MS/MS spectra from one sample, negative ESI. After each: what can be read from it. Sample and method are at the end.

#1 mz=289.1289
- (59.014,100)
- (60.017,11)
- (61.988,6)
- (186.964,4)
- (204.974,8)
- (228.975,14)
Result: Best ion formula, uncertain: C13H21O7-. The call may need more than this one scan. Estimated probability 0.74. The spectrum may be mixed. Elutes at 22.7 min. Collision energy 30.
Peaks:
  59.014 = C2H3O2-

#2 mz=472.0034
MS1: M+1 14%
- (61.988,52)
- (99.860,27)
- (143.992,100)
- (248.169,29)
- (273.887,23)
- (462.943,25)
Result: Candidate ion formulas, none certain: C13H14NO16S- (46% of fragment height). Elutes at 23.2 min. Collision energy 30.

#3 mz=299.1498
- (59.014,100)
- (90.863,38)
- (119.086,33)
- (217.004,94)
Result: Best ion formula, uncertain: C15H23O6-. Estimated probability 0.52. The spectrum may be mixed. Elutes at 23.7 min. Collision energy 30.
Peaks:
  119.086 = C9H11-
  59.014 = C2H3O2-

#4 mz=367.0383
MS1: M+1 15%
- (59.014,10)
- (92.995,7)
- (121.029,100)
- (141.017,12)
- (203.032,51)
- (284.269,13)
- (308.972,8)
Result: Candidate ion formulas, none certain: C10H15N4O7S2- (81% of fragment height). Elutes at 24.5 min. Collision energy 30.

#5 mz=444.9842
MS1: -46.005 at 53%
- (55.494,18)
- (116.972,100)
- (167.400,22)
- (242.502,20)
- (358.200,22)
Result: Likely inorganic or metal-containing ion. A better scan would help confirm this. Estimated probability 0.78. Elutes at 24.7 min. Collision energy 30.

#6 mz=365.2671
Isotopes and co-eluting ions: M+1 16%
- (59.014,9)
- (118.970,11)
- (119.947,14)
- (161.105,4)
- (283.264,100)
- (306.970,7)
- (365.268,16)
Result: Best ion formula, uncertain: C20H38NaO4-. This ion alone may not settle the call. Estimated probability 0.67. Elutes at 25.1 min. Collision energy 30.
Peaks:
  365.268 = precursor
  283.264 = C18H35O2-
  59.014 = C2H3O2-

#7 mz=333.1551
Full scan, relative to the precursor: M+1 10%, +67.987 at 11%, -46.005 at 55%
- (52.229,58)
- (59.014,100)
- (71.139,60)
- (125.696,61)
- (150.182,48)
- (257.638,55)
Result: Best ion formula, uncertain: C15H25O8-. A better scan would help confirm this. Much of the strong signal is not assigned to this ion. Elutes at 26.2 min. Collision energy 30.

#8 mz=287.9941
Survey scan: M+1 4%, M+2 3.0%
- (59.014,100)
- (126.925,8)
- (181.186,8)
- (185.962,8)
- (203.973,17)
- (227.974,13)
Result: Mass differences fit C2H4O2 to 227.974. Candidate ion formulas, none certain: C8H8N3O5P2- (68% of fragment height); C6H11NO8PS- (68% of fragment height). Elutes at 26.8 min. Collision energy 30.

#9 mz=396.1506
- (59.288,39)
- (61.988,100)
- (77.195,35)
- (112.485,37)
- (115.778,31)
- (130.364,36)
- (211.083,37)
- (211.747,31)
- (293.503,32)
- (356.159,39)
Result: Best ion formula, uncertain: C15H26NO11-. Much of the strong signal is not assigned to this ion. Elutes at 26.8 min. Collision energy 30.

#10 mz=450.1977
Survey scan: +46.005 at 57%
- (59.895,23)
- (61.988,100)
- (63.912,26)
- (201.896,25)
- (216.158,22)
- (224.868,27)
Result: Candidate ion formulas, none certain: C19H32NO11- (29% of fragment height). Elutes at 28.5 min. Collision energy 30.

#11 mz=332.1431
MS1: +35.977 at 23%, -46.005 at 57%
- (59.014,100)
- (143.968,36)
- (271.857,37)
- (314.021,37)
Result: Ion formula C15H23O8-; adduct and structure open. The selected precursor is its M+1 isotope peak. Elutes at 28.8 min. Collision energy 30.

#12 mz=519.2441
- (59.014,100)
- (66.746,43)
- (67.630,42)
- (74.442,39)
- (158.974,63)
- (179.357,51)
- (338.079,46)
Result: Best ion formula, uncertain: C24H39O12-. This ion alone may not settle the call. Much of the strong signal is not assigned to this ion. The spectrum may be mixed. Elutes at 29.3 min. Collision energy 30.

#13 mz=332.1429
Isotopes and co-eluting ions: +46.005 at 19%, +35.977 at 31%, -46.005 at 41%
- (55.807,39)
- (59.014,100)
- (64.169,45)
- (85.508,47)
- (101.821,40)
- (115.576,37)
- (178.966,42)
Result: Ion formula C15H23O8-; adduct and structure open. The selected precursor is its M+1 isotope peak. Elutes at 29.9 min. Collision energy 30.

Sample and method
Organism: Caenorhabditis elegans
Instrument: Thermo Orbitrap ID-X Tribrid
Time: day 1 adult
Medium: NGM plates with OP50, 51 mM NaCl
Material: whole worms (day 1 adults)
Genotype: osm-8(dr170) mutant
Method: negative mode lipidomics, C18
Sample metadata: sample source: C.Elegans tissue
Title: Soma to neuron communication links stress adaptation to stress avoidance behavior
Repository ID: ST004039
